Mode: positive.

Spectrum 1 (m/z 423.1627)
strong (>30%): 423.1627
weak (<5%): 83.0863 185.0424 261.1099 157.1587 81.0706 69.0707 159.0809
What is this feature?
Precursor loses C6H10O5 to 261.1099. Tentative composition C19H28NaO9+. Collision energy 27.5.
Ranked candidates for C19H28O9 [M+Na]+: COc1cc(OC(=O)CCC(C)C)ccc1OC1OC(CO)C(O)C(O)C1O: 0.15 | none of these: 0.85

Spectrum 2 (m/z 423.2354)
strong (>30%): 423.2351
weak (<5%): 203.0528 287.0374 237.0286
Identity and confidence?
Tentative composition C21H36NaO7+. Collision energy 27.5.

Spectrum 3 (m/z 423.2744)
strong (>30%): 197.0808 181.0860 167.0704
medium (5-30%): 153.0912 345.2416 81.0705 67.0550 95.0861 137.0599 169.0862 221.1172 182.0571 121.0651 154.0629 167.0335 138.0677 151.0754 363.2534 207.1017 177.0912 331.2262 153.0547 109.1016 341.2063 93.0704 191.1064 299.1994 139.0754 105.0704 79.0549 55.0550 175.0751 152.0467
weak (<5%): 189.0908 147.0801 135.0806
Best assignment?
Precursor loses C2H4O2 to 363.2534. Likely formula C24H38O6 ([M+H]+, ion C24H39O6+). Class: Prenol lipids. Collision energy 27.5.
Ranked candidates for C24H38O6 [M+H]+: Antroquinonol P, COC1=C(OC)C(O)C(CC=C(C)CCC=C(C)CC(O)C=C(C)CO)C(C)C1=O: 0.20 | none of these: 0.80

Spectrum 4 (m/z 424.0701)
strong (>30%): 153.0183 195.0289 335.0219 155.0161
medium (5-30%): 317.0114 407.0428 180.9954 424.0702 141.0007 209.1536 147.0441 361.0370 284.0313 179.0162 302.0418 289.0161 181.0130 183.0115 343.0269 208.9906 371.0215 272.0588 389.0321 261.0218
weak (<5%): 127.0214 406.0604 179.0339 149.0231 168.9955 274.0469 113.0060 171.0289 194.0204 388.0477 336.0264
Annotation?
Precursor loses NH3 to 407.0428. Ranked ion formulas (unconfirmed): C18H18NO9S+, score 0.72. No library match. Collision energy 27.5.

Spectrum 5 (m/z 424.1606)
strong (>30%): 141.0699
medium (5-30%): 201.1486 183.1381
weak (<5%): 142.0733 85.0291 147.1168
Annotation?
Small ions: 141.0699 C11H9+. Ranked ion formulas (unconfirmed): C20H26NO9+, score 0.85. The first would be C20H22O9 as [M+NH4]+. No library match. Collision energy 27.5.

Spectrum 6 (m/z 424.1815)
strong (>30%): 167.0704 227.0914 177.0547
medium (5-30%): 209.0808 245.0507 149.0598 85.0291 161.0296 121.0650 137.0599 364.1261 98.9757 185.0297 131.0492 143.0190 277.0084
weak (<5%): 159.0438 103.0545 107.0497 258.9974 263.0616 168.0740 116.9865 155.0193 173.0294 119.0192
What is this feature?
Tentatively COc1cc(C(O)C(CO)OC2OC(CO)C(O)C(O)C2O)cc(OC)c1O or a related isomer (C17H26O11, [M+NH4]+). Collision energy 27.5.
Ranked candidates for C17H26O11 [M+NH4]+: COc1cc(C(O)C(O)CO)cc(OC)c1OC1OC(CO)C(O)C(O)C1O: 0.15 | COc1cc(C(O)C(CO)OC2OC(CO)C(O)C(O)C2O)cc(OC)c1O: 0.13 | COc1cc(C(OC2OC(CO)C(O)C(O)C2O)C(O)CO)cc(OC)c1O: 0.12 | COc1cc(C(O)C(O)COC2OC(CO)C(O)C(O)C2O)cc(OC)c1O: 0.03 | none of these: 0.57

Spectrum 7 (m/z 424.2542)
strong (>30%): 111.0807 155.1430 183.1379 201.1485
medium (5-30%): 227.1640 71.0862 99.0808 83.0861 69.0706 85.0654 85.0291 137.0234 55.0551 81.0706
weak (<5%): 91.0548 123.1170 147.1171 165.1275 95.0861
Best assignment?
Likely formula C19H34O9 ([M+NH4]+, ion C19H38NO9+). Collision energy 27.5.

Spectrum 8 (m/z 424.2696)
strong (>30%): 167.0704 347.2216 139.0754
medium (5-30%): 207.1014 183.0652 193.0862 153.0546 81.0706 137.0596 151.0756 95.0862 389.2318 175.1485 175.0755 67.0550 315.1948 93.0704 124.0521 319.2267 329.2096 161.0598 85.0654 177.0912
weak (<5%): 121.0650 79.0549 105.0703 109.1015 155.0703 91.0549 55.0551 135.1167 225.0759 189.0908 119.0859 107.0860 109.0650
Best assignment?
Likely formula C23H34O6 ([M+NH4]+, ion C23H38NO6+). Collision energy 27.5.

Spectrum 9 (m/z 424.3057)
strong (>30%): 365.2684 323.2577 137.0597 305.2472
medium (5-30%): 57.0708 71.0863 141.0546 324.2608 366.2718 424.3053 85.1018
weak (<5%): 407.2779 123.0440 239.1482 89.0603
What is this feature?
Tentatively (4-acetyloxy-3-methoxy-5-tridecylphenyl) acetate, CCCCCCCCCCCCCc1cc(OC(C)=O)cc(OC)c1OC(C)=O or a related isomer (C24H38O5, [M+NH4]+). Class: Phenol esters. Collision energy 27.5.
Ranked candidates for C24H38O5 [M+NH4]+: (4-acetyloxy-3-methoxy-5-tridecylphenyl) acetate, CCCCCCCCCCCCCc1cc(OC(C)=O)cc(OC)c1OC(C)=O: 0.31 | none of these: 0.69

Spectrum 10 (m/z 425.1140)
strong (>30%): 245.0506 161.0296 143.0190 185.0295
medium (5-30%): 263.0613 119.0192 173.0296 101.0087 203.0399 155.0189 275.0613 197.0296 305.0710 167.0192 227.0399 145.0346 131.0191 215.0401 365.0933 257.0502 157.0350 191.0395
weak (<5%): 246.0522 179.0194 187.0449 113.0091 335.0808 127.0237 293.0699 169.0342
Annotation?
Precursor loses C6H10O5 to 263.0613, C6H12O6 to 245.0506, C12H20O10 to 101.0087. Ranked ion formulas (unconfirmed): C20H22N2NaO5S+, score 0.15. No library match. Collision energy 27.5.

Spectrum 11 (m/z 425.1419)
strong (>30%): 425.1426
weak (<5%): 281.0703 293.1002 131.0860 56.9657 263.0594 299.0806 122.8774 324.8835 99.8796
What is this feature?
Precursor loses C5H8O4 to 293.1002. Small ions: 131.0860 C10H11+. No formula scored well. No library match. Collision energy 27.5.

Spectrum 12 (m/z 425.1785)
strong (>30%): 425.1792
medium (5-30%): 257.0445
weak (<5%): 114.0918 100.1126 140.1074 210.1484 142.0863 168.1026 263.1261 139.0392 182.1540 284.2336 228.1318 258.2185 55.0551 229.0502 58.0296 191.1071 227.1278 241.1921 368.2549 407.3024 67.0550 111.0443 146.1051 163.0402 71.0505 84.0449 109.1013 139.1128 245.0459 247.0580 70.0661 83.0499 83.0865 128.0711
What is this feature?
Precursor loses C6H10O5 to 263.1261. Small ions: 142.0863 C7H12NO2+, 140.1074 C8H14NO+, 139.0392 C7H7O3+, 114.0918 C6H12NO+, 100.1126 C6H14N+. No formula scored well. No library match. Collision energy 27.5.

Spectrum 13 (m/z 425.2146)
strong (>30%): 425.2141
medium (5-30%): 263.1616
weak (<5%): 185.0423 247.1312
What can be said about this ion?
Precursor loses C6H10O5 to 263.1616. Likely formula C20H34O8 ([M+Na]+, ion C20H34NaO8+). Collision energy 27.5.

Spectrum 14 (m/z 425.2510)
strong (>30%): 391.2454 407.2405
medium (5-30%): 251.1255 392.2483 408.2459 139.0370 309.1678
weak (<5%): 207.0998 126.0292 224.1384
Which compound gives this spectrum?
Precursor loses H2O to 407.2405. Ranked ion formulas (unconfirmed): C21H38NaO7+, score 0.80. The first would be C21H38O7 as [M+Na]+. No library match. Collision energy 27.5.

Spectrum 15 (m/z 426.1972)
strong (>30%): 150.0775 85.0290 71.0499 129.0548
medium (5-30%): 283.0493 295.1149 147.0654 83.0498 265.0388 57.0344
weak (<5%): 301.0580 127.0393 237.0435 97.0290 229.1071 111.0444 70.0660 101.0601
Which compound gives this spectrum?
Likely formula C17H28O11 ([M+NH4]+, ion C17H32NO11+). Collision energy 27.5.

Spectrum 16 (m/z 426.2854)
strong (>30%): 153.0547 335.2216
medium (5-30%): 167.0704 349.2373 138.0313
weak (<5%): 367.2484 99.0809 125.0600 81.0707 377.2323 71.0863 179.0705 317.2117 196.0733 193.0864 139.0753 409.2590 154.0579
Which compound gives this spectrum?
Precursor loses C3H9NO2 to 335.2216. Tentative composition C23H40NO6+. Collision energy 27.5.

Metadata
Source given for the study: Ardisia japonica
Mass spectrometer: Q Exactive
Study: Reference metabolome of Ardisia japonica, several tissues, redundant spectra removed
